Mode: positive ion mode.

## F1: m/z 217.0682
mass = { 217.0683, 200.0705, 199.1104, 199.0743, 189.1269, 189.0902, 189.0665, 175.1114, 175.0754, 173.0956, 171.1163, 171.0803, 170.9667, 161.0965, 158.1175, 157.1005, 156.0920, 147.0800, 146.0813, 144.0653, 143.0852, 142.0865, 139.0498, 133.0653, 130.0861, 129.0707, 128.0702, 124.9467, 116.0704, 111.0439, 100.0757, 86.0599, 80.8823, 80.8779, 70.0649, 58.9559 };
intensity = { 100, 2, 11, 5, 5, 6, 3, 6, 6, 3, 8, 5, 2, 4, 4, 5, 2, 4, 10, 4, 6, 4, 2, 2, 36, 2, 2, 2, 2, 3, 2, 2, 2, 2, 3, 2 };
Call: Tentative composition C7H14NaO6+. This spectrum alone may not be enough to confirm it. Eluted at 1.1 min.

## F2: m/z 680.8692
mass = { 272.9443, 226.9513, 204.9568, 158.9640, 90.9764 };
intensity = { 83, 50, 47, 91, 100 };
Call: Reads as inorganic or metal-containing ion. Confidence 0.80. Eluted at 0.7 min.

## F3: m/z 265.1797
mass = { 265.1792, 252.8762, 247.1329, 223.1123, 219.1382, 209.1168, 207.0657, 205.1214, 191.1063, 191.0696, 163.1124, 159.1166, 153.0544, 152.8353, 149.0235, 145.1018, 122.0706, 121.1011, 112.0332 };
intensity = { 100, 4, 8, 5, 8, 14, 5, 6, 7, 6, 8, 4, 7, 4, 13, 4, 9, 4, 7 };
ion = ["C16H25O3+ precursor", "", "", "", "C14H19O2+", "C12H17O3+", "", "C13H17O2+", "C12H15O2+", "", "C11H15O+", "C12H15+", "C8H9O3+", "", "", "C11H13+", "", "C9H13+", ""]
Call: Tentative composition C16H25O3+. A better scan would help confirm this. Confidence 0.73. Eluted at 0.2 min.
Chance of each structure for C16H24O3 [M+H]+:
  0.08 CCC=CCC1C(=O)C=CC1CC(=O)OC(C)CC
  0.05 Pestalotheol H, CC(C)=CCC1=CC2OC(C(C)(C)O)CC2CC1=O
  0.03 CCC=CCC1C(=O)C=CC1CC(=O)OCCCC
  0.84 something else

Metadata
Source given for the study: environmental samples
MS platform: Q Exactive
Preparation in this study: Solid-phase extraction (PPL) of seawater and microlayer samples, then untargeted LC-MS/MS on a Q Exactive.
Extract: solid-phase extraction (PPL)
Material: dissolved organic matter
Setting: seaspray mesocosm
Data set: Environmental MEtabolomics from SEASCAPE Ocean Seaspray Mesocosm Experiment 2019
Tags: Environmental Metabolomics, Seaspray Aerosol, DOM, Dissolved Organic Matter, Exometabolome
